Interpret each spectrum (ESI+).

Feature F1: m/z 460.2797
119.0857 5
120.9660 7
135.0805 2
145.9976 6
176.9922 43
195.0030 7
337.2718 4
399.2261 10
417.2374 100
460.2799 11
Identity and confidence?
A weak lead: LPE O-16:1, C21H44NO6P, [M+Na]+. Estimated probability 0.54. It comes off at 383 s.
Peaks: m/z 119.0857 C9H11+ | m/z 145.9976 C2H6NNaO3P+ | m/z 176.9922 C3H7NaO5P+ | m/z 195.0030 C3H9NaO6P+ | m/z 399.2261 C19H37NaO5P+ loss of C2H7NO | m/z 417.2374 C19H39NaO6P+ loss of C2H5N | m/z 460.2799 precursor

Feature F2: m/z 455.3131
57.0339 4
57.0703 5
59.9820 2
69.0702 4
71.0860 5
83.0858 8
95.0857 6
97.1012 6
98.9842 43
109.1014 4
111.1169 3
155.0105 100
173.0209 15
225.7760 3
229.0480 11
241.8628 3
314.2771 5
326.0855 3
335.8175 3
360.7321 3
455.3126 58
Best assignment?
Low-mass fragments fit 97.1012 C7H13+, 95.0857 C7H11+, 83.0858 C6H11+, 57.0703 C4H9+. Candidate ion formulas, none certain: C22H48O7P+ (72% of fragment height); C27H44NaO4+ (72% of fragment height). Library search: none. It comes off at 378 s.

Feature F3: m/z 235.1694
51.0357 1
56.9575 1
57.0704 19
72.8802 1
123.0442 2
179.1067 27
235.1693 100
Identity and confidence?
[M+H]+ of C15H22O2, probably 3,5-Ditert-butyl-4-hydroxybenzaldehyde, CC(C)(C)c1cc(C=O)cc(C(C)(C)C)c1O. Estimated probability 0.88. It comes off at 380 s.
Peaks: m/z 57.0704 C4H9+ (*C(C)(C)C) | m/z 123.0442 C7H7O2+ | m/z 179.1067 C11H15O2+ (*c1cc(C=O)cc(C(C)(C)C)c1O) | m/z 235.1693 precursor
Chance of each structure for C15H22O2 [M+H]+: 3,5-Ditert-butyl-4-hydroxybenzaldehyde, CC(C)(C)c1cc(C=O)cc(C(C)(C)C)c1O, p=0.88 | 3,5-Di-tert-butylsalicylaldehyde, CC(C)(C)c1cc(C=O)c(O)c(C(C)(C)C)c1, p=0.06 | other, p=0.06

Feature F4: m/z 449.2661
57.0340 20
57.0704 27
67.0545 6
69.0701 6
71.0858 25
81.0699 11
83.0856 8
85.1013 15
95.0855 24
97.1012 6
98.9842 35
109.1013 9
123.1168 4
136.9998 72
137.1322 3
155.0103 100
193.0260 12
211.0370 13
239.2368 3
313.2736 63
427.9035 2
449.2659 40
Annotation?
Ion formula probably C27H38NaO4+. Another ion of the same compound would help confirm this. Estimated probability 0.65. It comes off at 383 s.
Peaks: m/z 57.0340 C3H5O+ | m/z 57.0704 C4H9+ | m/z 67.0545 C5H7+ | m/z 69.0701 C5H9+ | m/z 71.0858 C5H11+ | m/z 81.0699 C6H9+ | m/z 83.0856 C6H11+ | m/z 85.1013 C6H13+ | m/z 95.0855 C7H11+ | m/z 97.1012 C7H13+ | m/z 109.1013 C8H13+ | m/z 193.0260 C11H6NaO2+ | m/z 211.0370 C11H8NaO3+ | m/z 449.2659 precursor

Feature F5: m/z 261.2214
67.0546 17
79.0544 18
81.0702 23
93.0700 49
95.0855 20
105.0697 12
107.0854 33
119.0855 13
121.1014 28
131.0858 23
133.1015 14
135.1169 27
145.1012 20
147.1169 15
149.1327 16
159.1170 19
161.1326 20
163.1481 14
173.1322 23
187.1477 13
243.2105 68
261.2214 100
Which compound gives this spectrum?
A weak lead: FA 18:3, C18H30O2, [M+H-H2O]+. Estimated probability 0.54. It comes off at 381 s.
Peaks: m/z 67.0546 C5H7+ | m/z 79.0544 C6H7+ | m/z 81.0702 C6H9+ | m/z 93.0700 C7H9+ | m/z 95.0855 C7H11+ | m/z 105.0697 C8H9+ | m/z 107.0854 C8H11+ | m/z 119.0855 C9H11+ | m/z 121.1014 C9H13+ | m/z 131.0858 C10H11+ | m/z 133.1015 C10H13+ | m/z 135.1169 C10H15+ | m/z 145.1012 C11H13+ | m/z 147.1169 C11H15+ | m/z 149.1327 C11H17+ | m/z 159.1170 C12H15+ | m/z 161.1326 C12H17+ | m/z 163.1481 C12H19+ loss of C6H10O | m/z 173.1322 C13H17+ loss of C5H12O | m/z 187.1477 C14H19+ loss of C4H10O | m/z 243.2105 C18H27+ loss of H2O | m/z 261.2214 precursor

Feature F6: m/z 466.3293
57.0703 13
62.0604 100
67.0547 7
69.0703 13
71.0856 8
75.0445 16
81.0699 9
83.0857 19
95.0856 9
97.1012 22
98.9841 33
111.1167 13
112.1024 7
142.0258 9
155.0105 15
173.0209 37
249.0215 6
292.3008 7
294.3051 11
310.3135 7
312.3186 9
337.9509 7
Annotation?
C23H49NO6P+; most likely C23H48NO6P as [M+H]+. No structure assigned. Likely class: Glycerophospholipids. Estimated probability 0.97. It comes off at 391 s.
Peaks: m/z 57.0703 C4H9+ | m/z 62.0604 C2H8NO+ | m/z 67.0547 C5H7+ | m/z 69.0703 C5H9+ | m/z 71.0856 C5H11+ | m/z 75.0445 C3H7O2+ | m/z 81.0699 C6H9+ | m/z 83.0857 C6H11+ | m/z 95.0856 C7H11+ | m/z 97.1012 C7H13+ | m/z 98.9841 H4O4P+ | m/z 111.1167 C8H15+ | m/z 142.0258 C2H9NO4P+ | m/z 155.0105 C3H8O5P+ | m/z 173.0209 C3H10O6P+ | m/z 292.3008 C20H38N+

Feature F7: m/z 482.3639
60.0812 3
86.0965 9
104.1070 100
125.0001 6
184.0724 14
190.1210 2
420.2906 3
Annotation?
Candidate ion formulas, none certain: C31H48NO3+ (68% of fragment height). Top candidate: [M+H]+ of C31H47NO3. If C31H48NO3+: peaks explained: 104.1070 C5H14NO+, 86.0965 C5H12N+. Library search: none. It comes off at 388 s.

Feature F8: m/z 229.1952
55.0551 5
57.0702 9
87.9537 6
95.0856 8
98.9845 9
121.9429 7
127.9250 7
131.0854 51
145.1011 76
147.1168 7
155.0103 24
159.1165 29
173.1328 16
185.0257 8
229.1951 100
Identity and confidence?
Composition C17H25+; not identified further. A better scan would help confirm this. Estimated probability 0.96. It comes off at 399 s.
Peaks: m/z 55.0551 C4H7+ | m/z 57.0702 C4H9+ | m/z 95.0856 C7H11+ | m/z 131.0854 C10H11+ loss of C7H14 | m/z 145.1011 C11H13+ loss of C6H12 | m/z 147.1168 C11H15+ loss of C6H10 | m/z 159.1165 C12H15+ loss of C5H10 | m/z 173.1328 C13H17+ loss of C4H8 | m/z 229.1951 precursor

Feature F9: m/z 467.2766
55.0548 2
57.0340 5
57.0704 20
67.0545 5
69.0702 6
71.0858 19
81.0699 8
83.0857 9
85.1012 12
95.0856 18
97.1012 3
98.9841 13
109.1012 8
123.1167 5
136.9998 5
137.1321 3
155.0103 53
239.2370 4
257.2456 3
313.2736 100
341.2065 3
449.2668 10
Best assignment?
Ion formula probably C22H44O8P+. Likely class: Glycerophospholipids. Estimated probability 0.68. It comes off at 383 s.
Peaks: m/z 57.0340 C3H5O+ | m/z 57.0704 C4H9+ | m/z 67.0545 C5H7+ | m/z 69.0702 C5H9+ | m/z 71.0858 C5H11+ | m/z 81.0699 C6H9+ | m/z 83.0857 C6H11+ | m/z 85.1012 C6H13+ | m/z 95.0856 C7H11+ | m/z 98.9841 H4O4P+ | m/z 109.1012 C8H13+ | m/z 123.1167 C9H15+ | m/z 136.9998 C3H6O4P+ | m/z 155.0103 C3H8O5P+ | m/z 239.2370 C16H31O+ | m/z 313.2736 C19H37O3+ | m/z 449.2668 C22H42O7P+ loss of H2O

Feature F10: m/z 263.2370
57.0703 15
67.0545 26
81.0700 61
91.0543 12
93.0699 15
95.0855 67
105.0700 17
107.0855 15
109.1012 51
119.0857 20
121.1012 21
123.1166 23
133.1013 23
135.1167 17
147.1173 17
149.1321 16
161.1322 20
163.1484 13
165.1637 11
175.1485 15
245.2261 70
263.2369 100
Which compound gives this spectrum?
Composition C18H31O+; not identified further. Likely class: Fatty Acyls. Estimated probability 1.00. It comes off at 394 s.
Peaks: m/z 57.0703 C4H9+ | m/z 67.0545 C5H7+ | m/z 81.0700 C6H9+ | m/z 91.0543 C7H7+ | m/z 93.0699 C7H9+ | m/z 95.0855 C7H11+ | m/z 105.0700 C8H9+ | m/z 107.0855 C8H11+ | m/z 109.1012 C8H13+ | m/z 119.0857 C9H11+ | m/z 121.1012 C9H13+ | m/z 123.1166 C9H15+ | m/z 133.1013 C10H13+ | m/z 135.1167 C10H15+ | m/z 147.1173 C11H15+ | m/z 149.1321 C11H17+ | m/z 161.1322 C12H17+ | m/z 163.1484 C12H19+ | m/z 165.1637 C12H21+ loss of C6H10O | m/z 175.1485 C13H19+ loss of C5H12O | m/z 245.2261 C18H29+ loss of H2O | m/z 263.2369 precursor

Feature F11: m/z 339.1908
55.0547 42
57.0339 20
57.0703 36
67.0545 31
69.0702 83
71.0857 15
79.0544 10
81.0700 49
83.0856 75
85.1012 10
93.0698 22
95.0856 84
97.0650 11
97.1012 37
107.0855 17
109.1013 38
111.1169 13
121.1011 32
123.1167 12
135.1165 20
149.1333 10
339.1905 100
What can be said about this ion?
Low-mass fragments fit 135.1165 C10H15+, 123.1167 C9H15+, 121.1011 C9H13+, 111.1169 C8H15+, 109.1013 C8H13+, 107.0855 C8H11+, 97.1012 C7H13+, 97.0650 C6H9O+, 95.0856 C7H11+, 93.0698 C7H9+, 85.1012 C6H13+, 83.0856 C6H11+, 81.0700 C6H9+, 79.0544 C6H7+, 71.0857 C5H11+, 69.0702 C5H9+, 67.0545 C5H7+, 57.0703 C4H9+, 57.0339 C3H5O+, 55.0547 C4H7+. Candidate ion formulas, none certain: C17H27N2O5+ (97% of fragment height). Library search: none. It comes off at 392 s.

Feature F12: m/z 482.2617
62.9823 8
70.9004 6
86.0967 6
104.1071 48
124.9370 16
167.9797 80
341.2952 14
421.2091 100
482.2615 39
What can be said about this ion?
Low-mass fragments fit 104.1071 C5H14NO+, 86.0967 C5H12N+. Formula: undetermined. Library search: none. It comes off at 384 s.

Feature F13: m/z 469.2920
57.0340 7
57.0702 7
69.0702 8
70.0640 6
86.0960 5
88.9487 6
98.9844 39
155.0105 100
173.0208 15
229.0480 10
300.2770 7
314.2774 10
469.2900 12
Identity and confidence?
Likely the lipid LPG O-16:1 (C22H45O8P, [M+H]+). Estimated probability 0.89. It comes off at 372 s.
Peaks: m/z 57.0340 C3H5O+ | m/z 57.0702 C4H9+ | m/z 69.0702 C5H9+ | m/z 98.9844 H4O4P+ | m/z 155.0105 C3H8O5P+ | m/z 173.0208 C3H10O6P+ | m/z 229.0480 C6H14O7P+ | m/z 469.2900 precursor

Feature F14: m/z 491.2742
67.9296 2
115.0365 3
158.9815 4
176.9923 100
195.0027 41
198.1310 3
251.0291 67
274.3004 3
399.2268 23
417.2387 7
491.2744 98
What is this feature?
Likely the lipid LPG O-16:1 (C22H45O8P, [M+Na]+). Estimated probability 0.70. It comes off at 395 s.
Peaks: m/z 176.9923 C3H7NaO5P+ | m/z 195.0027 C3H9NaO6P+ | m/z 251.0291 C6H13NaO7P+ | m/z 399.2268 C19H37NaO5P+ loss of C3H8O3 | m/z 491.2744 precursor

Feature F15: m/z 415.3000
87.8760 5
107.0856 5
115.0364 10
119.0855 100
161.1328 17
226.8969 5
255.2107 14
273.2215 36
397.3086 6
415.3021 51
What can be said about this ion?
Ion formula probably C30H39O+. Another ion of the same compound would help confirm this. Estimated probability 0.64. It comes off at 385 s.
Peaks: m/z 107.0856 C8H11+ | m/z 119.0855 C9H11+ | m/z 161.1328 C12H17+ | m/z 255.2107 C19H27+ | m/z 273.2215 C19H29O+ | m/z 415.3021 precursor

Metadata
Source given for the study: environmental samples
MS platform: Q Exactive
Sample: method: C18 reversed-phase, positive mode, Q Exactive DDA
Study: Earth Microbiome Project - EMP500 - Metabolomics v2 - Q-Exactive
